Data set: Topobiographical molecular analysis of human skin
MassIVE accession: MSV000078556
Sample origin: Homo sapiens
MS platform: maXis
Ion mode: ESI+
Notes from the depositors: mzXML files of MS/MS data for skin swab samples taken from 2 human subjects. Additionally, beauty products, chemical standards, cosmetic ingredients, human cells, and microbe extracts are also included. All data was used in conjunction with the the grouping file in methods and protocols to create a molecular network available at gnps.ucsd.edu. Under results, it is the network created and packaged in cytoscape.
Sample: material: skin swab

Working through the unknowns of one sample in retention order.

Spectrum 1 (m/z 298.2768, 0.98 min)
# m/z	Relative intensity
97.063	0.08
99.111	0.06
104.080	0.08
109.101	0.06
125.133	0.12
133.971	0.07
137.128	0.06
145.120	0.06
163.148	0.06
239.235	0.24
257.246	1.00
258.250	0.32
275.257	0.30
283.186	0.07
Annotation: Ion formula probably C18H36NO2+. This scan alone may not settle the call. (p = 0.71).
Assigned peaks: 257.246 = C16H33O2+ (C2H3N lost); 239.235 = C16H31O+ (C2H5NO lost); 163.148 = C12H19+; 145.120 = C8H17O2+; 125.133 = C9H17+; 109.101 = C8H13+; 97.063 = C6H9O+

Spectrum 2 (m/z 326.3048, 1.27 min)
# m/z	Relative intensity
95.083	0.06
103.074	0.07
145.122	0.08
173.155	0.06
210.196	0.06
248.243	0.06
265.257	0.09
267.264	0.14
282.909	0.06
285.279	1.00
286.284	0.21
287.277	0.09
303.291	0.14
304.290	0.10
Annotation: Ion formula probably C20H40NO2+. This scan alone may not settle the call. (p = 0.72).
Possible structures for C20H36O2 [M+NH4]+ (probability): Sclareol, C=CC(C)(O)CCC1C(C)(O)CCC2C(C)(C)CCCC21C 0.16; something else 0.84
Assigned peaks: 285.279 = C18H37O2+ (C2H3N lost); 267.264 = C18H35O+ (C2H5NO lost); 145.122 = C8H17O2+; 103.074 = C5H11O2+; 95.083 = C7H11+

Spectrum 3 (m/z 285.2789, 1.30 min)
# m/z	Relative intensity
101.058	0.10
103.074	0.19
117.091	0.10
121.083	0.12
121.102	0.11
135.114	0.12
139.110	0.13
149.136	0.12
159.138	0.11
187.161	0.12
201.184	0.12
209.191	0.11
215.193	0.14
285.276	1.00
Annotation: Ion formula probably C18H37O2+.

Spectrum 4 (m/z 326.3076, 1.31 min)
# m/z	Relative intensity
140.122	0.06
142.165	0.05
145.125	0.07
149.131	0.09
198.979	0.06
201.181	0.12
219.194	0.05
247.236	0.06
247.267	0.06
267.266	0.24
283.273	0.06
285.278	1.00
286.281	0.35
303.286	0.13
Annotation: Ion formula probably C20H40NO2+. This scan alone may not settle the call. (p = 0.58).
Possible structures for C20H36O2 [M+NH4]+ (probability): Sclareol, C=CC(C)(O)CCC1C(C)(O)CCC2C(C)(C)CCCC21C 0.14; something else 0.86
Assigned peaks: 285.278 = C18H37O2+ (C2H3N lost); 267.266 = C18H35O+ (C2H5NO lost); 149.131 = C11H17+

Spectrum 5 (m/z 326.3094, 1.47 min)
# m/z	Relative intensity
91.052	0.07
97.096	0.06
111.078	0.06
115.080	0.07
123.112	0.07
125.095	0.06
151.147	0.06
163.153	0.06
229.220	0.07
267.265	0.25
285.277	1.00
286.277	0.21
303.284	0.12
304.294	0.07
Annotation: Ion formula probably C20H40NO2+. (p = 0.69).
Assigned peaks: 285.277 = C18H37O2+ (C2H3N lost); 267.265 = C18H35O+ (C2H5NO lost); 151.147 = C11H19+; 125.095 = C8H13O+; 111.078 = C7H11O+

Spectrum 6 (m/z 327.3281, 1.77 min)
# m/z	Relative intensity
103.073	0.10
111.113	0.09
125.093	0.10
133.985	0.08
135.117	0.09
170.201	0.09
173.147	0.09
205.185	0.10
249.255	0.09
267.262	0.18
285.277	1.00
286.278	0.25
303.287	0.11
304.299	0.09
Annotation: Ion formula probably C21H43O2+. This scan alone may not settle the call. (p = 0.55).
Assigned peaks: 285.277 = C18H37O2+ (C3H6 lost); 249.255 = C18H33+ (C3H10O2 lost); 135.117 = C10H15+; 103.073 = C5H11O2+

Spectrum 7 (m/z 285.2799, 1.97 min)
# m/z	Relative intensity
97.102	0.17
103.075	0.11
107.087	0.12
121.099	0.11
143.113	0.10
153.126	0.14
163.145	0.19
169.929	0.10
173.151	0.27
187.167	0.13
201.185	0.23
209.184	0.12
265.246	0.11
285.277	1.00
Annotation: Ion formula probably C18H37O2+.

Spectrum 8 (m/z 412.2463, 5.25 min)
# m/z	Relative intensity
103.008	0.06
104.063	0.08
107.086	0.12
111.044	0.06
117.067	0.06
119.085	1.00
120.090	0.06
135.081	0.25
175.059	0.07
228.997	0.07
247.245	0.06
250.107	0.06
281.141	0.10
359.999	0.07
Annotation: Ion formula probably C25H34NO4+. Another ion of the same compound would help confirm this. (p = 0.66).
Assigned peaks: 250.107 = C13H16NO4+; 135.081 = C9H11O+; 119.085 = C9H11+; 117.067 = C9H9+; 111.044 = C6H7O2+; 107.086 = C8H11+

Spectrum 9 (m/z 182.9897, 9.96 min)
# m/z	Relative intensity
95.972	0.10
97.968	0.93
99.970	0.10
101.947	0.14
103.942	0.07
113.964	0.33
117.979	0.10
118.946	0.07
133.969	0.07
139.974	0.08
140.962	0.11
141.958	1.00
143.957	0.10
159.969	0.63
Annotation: Reads as inorganic or metal-containing ion. (p = 0.80)
